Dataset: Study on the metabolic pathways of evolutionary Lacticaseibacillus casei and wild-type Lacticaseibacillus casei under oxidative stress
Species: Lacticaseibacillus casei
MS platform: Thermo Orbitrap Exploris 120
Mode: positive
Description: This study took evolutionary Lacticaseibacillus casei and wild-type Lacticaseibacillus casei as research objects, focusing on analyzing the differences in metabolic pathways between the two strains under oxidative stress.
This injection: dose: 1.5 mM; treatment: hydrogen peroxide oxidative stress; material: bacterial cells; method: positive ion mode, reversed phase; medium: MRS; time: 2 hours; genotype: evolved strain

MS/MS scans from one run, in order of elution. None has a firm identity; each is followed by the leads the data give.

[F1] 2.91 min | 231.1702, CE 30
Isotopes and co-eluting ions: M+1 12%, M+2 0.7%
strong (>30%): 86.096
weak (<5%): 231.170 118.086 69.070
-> Tentatively H-Ile-Val-OH, CCC(C)C(N)C(=O)NC(C(=O)O)C(C)C or a related isomer (C11H22N2O3, [M+H]+). Likely class: Carboxylic acids and derivatives.
Candidates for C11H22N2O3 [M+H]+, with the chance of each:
  H-Ile-Val-OH, CCC(C)C(N)C(=O)NC(C(=O)O)C(C)C: 0.52
  Leucylvaline, CC(C)CC(N)C(=O)NC(C(=O)O)C(C)C: 0.06
  not listed: 0.42
Peaks:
  m/z 86.096 C5H12N+
  m/z 231.170 C11H23N2O3+ precursor

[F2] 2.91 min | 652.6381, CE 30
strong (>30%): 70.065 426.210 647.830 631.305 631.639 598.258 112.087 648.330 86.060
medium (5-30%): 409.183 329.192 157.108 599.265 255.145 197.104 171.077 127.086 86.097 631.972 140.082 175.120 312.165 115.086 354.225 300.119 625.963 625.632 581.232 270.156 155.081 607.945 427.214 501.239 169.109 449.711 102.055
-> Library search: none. No confident formula. Small ions: 171.077 C7H11N2O3+, 169.109 C7H13N4O+, 157.108 C6H13N4O+, 155.081 C7H11N2O2+, 140.082 C6H10N3O+, 127.086 C6H11N2O+, 115.086 C5H11N2O+, 112.087 C5H10N3+, 102.055 C4H8NO2+, 86.097 C5H12N+, 86.060 C4H8NO+, 70.065 C4H8N+. Possible markers: 86.097 (leucine or isoleucine immonium), 70.065 (proline immonium). The spectrum may be mixed.

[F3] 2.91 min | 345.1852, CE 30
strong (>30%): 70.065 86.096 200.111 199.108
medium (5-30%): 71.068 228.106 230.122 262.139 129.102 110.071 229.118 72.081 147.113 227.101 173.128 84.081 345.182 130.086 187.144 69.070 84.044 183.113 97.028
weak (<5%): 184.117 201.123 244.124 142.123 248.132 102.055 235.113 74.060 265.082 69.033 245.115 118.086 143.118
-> [M+H]+ of C15H25N3O6; probably Pro-Glu-Val, CC(C)C(NC(=O)C(CCC(=O)O)NC(=O)C1CCCN1)C(=O)O or a near isomer. What was isolated is the M+1 isotope of that ion. The spectrum may be mixed.

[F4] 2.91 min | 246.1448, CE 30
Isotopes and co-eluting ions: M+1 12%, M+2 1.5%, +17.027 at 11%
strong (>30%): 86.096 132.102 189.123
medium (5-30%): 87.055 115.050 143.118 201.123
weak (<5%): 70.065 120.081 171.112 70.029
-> Tentatively Gly-Gly-Leu, CC(C)CC(NC(=O)CNC(=O)CN)C(=O)O or a related isomer (C10H19N3O4, [M+H]+). Likely class: Carboxylic acids and derivatives.
Candidates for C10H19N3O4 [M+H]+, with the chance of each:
  Gly-Gly-Leu, CC(C)CC(NC(=O)CNC(=O)CN)C(=O)O: 0.62
  Gly-Gly-Ile, CCC(C)C(NC(=O)CNC(=O)CN)C(=O)O: 0.04
  not listed: 0.34
Peaks:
  m/z 86.096 C5H12N+
  m/z 87.055 C3H7N2O+
  m/z 115.050 C4H7N2O2+
  m/z 132.102 C6H14NO2+
  m/z 143.118 C7H15N2O+
  m/z 189.123 C8H17N2O3+ (C2H3NO lost)
  m/z 201.123 C9H17N2O3+ (CH3NO lost)

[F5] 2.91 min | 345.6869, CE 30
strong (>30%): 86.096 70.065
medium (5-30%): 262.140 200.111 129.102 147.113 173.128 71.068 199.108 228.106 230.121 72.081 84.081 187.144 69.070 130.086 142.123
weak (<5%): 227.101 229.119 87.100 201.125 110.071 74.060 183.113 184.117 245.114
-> Likely multiply charged ion. This ion alone may not settle the call. The spectrum may be mixed.

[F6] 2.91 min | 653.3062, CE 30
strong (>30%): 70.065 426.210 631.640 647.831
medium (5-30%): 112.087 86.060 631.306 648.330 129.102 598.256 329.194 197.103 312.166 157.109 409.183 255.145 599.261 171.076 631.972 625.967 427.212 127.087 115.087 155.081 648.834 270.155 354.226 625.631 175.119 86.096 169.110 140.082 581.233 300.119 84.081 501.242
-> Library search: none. No confident formula. Small ions: 171.076 C7H11N2O3+, 157.109 C6H13N4O+, 155.081 C7H11N2O2+, 140.082 C6H10N3O+, 129.102 C6H13N2O+, 127.087 C6H11N2O+, 115.087 C5H11N2O+, 112.087 C5H10N3+, 86.096 C5H12N+, 86.060 C4H8NO+, 84.081 C5H10N+, 70.065 C4H8N+. Possible markers: 70.065 (proline immonium). The spectrum may be mixed.

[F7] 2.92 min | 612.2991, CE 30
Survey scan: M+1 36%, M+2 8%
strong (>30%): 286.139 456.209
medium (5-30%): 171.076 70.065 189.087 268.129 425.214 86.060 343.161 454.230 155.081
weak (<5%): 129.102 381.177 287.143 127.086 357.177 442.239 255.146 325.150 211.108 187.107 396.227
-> C26H42N7O10+; most likely C26H41N7O10 as [M+H]+. No structure assigned. A better scan would help confirm this.
Peaks:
  m/z 70.065 C4H8N+
  m/z 86.060 C4H8NO+
  m/z 129.102 C6H13N2O+
  m/z 155.081 C7H11N2O2+
  m/z 171.076 C7H11N2O3+
  m/z 189.087 C7H13N2O4+
  m/z 268.129 C12H18N3O4+
  m/z 286.139 C12H20N3O5+
  m/z 343.161 C14H23N4O6+
  m/z 381.177 C17H25N4O6+
  m/z 425.214 C18H29N6O6+
  m/z 454.230 C20H32N5O7+
  m/z 456.209 C19H30N5O8+

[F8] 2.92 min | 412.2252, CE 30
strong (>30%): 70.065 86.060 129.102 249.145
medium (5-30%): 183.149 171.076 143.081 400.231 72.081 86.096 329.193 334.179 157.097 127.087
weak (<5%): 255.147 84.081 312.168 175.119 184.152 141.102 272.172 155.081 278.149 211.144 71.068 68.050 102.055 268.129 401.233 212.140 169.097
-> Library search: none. No confident formula. Small ions: 171.076 C7H11N2O3+, 157.097 C7H13N2O2+, 143.081 C6H11N2O2+, 129.102 C6H13N2O+, 127.087 C6H11N2O+, 86.096 C5H12N+, 86.060 C4H8NO+, 72.081 C4H10N+, 70.065 C4H8N+. Possible markers: 70.065 (proline immonium). The spectrum may be mixed.

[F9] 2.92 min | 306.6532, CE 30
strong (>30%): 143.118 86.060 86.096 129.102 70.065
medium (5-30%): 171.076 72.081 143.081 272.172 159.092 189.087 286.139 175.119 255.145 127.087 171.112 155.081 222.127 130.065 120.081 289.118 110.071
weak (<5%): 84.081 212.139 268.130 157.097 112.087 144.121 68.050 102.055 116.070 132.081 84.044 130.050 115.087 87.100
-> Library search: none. No confident formula. Small ions: 86.096 C5H12N+, 86.060 C4H8NO+, 72.081 C4H10N+, 70.065 C4H8N+. Possible markers: 86.096 (leucine or isoleucine immonium), 70.065 (proline immonium). The spectrum may be mixed.

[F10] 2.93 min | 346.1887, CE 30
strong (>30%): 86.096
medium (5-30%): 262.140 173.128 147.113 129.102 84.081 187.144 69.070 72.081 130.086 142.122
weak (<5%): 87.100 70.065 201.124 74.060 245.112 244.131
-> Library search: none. No confident formula. Small ions: 173.128 C8H17N2O2+, 147.113 C6H15N2O2+, 142.122 C8H16NO+, 130.086 C6H12NO2+, 129.102 C6H13N2O+, 86.096 C5H12N+, 84.081 C5H10N+, 72.081 C4H10N+, 69.070 C5H9+. Possible markers: 86.096 (leucine or isoleucine immonium). The spectrum may be mixed.

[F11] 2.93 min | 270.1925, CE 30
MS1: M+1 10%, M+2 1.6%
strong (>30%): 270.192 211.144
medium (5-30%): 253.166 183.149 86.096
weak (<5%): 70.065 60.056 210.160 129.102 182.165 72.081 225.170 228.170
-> Tentatively cyclo(L-Leu-Arg), CC(C)CC1NC(=O)C(CCCNC(=N)N)NC1=O or a related isomer (C12H23N5O2, [M+H]+). Likely class: Carboxylic acids and derivatives.
Candidates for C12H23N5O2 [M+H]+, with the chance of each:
  cyclo(L-Leu-Arg), CC(C)CC1NC(=O)C(CCCNC(=N)N)NC1=O: 0.36
  CCC(C)C1NC(=O)C(CCCNC(=N)N)NC1=O (in silico): 0.08
  not listed: 0.56
Peaks:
  m/z 70.065 C4H8N+
  m/z 86.096 C5H12N+
  m/z 183.149 C10H19N2O+ (C2H5N3O lost)
  m/z 211.144 C11H19N2O2+ (CH5N3 lost)
  m/z 253.166 C12H21N4O2+ (NH3 lost)
  m/z 270.192 C12H24N5O2+ precursor

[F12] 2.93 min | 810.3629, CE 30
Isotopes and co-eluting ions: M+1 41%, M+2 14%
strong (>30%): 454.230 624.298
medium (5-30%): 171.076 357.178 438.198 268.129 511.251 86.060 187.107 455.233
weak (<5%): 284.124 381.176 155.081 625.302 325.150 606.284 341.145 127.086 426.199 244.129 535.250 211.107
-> C34H52N9O14+; most likely C34H51N9O14 as [M+H]+. No structure assigned.
Candidates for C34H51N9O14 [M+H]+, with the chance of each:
  CC(NC(=O)C1CCCN1C(=O)CNC(=O)C1CC(O)CN1C(=O)C1CCCN1C(=O)CNC(=O)C1CC(O)CN1C(=O)C(CCC(=O)O)NC(=O)CN)C(=O)O (in silico): 0.14
  not listed: 0.86
Peaks:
  m/z 86.060 C4H8NO+
  m/z 155.081 C7H11N2O2+
  m/z 171.076 C7H11N2O3+
  m/z 187.107 C8H15N2O3+
  m/z 268.129 C12H18N3O4+
  m/z 284.124 C12H18N3O5+
  m/z 357.178 C16H21N8O2+
  m/z 438.198 C19H28N5O7+
  m/z 511.251 C22H35N6O8+

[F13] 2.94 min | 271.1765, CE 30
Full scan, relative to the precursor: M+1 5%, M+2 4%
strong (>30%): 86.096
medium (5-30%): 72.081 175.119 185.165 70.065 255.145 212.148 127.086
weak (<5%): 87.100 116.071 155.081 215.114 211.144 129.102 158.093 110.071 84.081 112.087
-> Ion formula probably C12H23N4O3+.
Peaks:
  m/z 70.065 C4H8N+
  m/z 72.081 C4H10N+
  m/z 86.096 C5H12N+
  m/z 116.071 C5H10NO2+
  m/z 127.086 C6H11N2O+
  m/z 175.119 C6H15N4O2+ (C6H8O lost)
  m/z 185.165 C10H21N2O+ (C2H2N2O2 lost)
  m/z 255.145 C11H19N4O3+ (CH4 lost)

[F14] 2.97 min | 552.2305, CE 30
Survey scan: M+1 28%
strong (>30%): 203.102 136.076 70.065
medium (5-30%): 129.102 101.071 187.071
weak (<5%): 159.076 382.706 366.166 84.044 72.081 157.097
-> Tentatively CC(NC(=O)C(N)CC(=O)O)C(=O)NC(Cc1ccc(O)cc1)C(=O)N1CCCC1C(=O)NC(CO)C(=O)O or a related isomer (C24H33N5O10, [M+H]+).
Candidates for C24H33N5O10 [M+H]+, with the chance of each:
  CC(NC(=O)C(N)CC(=O)O)C(=O)NC(Cc1ccc(O)cc1)C(=O)N1CCCC1C(=O)NC(CO)C(=O)O: 0.24
  NCC(=O)NC(CCC(=O)O)C(=O)NC(Cc1ccc(O)cc1)C(=O)N1CCCC1C(=O)NC(CO)C(=O)O (in silico): 0.03
  not listed: 0.73
Peaks:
  m/z 70.065 C4H8N+
  m/z 101.071 C4H9N2O+
  m/z 129.102 C6H13N2O+
  m/z 136.076 C8H10NO+
  m/z 187.071 C7H11N2O4+
  m/z 203.102 C8H15N2O4+

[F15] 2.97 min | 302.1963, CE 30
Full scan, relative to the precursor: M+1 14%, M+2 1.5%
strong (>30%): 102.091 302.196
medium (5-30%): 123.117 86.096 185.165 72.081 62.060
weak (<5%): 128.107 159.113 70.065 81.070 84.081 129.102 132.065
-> C15H28NO5+; most likely C15H27NO5 as [M+H]+. No structure assigned.
Candidates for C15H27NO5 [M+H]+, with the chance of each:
  CC1(C)CC(OC(=O)CCC(=O)O)CC(C)(C)N1CCO: 0.18
  CCON1C(C)(C)CC(OC(=O)CCC(=O)O)CC1(C)C: 0.05
  not listed: 0.77
Peaks:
  m/z 62.060 C2H8NO+
  m/z 72.081 C4H10N+
  m/z 86.096 C5H12N+
  m/z 102.091 C5H12NO+
  m/z 123.117 C9H15+
  m/z 302.196 C15H28NO5+ precursor
